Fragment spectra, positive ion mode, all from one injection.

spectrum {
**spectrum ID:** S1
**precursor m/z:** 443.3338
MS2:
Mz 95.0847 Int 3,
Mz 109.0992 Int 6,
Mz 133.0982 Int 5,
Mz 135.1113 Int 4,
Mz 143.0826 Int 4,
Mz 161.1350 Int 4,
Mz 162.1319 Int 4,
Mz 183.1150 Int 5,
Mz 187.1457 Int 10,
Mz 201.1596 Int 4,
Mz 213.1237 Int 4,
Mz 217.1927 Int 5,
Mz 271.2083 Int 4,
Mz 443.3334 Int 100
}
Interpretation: Low-mass fragments fit 95.0847 C7H11+. Retention time: 6.9 min.

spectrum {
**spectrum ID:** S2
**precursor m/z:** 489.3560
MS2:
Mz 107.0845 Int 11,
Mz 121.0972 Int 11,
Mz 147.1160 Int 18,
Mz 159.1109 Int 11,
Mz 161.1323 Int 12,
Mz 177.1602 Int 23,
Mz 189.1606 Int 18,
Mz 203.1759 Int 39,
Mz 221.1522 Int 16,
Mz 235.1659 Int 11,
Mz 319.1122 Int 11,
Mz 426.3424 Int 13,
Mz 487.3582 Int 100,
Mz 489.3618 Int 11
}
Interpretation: Composition C30H49O5+; not identified further. This scan alone may not settle the call. Some main peaks are unassigned, so the spectrum may be mixed. Retention time: 6.9 min.

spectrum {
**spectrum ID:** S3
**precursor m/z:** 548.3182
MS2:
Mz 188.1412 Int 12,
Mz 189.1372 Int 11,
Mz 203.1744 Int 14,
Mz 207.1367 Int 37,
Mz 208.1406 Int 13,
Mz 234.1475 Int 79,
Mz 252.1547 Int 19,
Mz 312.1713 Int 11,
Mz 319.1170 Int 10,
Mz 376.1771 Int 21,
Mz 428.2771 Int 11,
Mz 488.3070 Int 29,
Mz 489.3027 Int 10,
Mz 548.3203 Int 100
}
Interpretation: Composition C28H47NNaO8+; not identified further. This scan alone may not settle the call. Retention time: 6.9 min.

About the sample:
Organism: Atta texana
Instrument: maXis
Method: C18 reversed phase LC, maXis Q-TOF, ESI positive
Setting: fungus garden layer B
Extract: dichloromethane-methanol (2:1)
Material: fungus garden
Study: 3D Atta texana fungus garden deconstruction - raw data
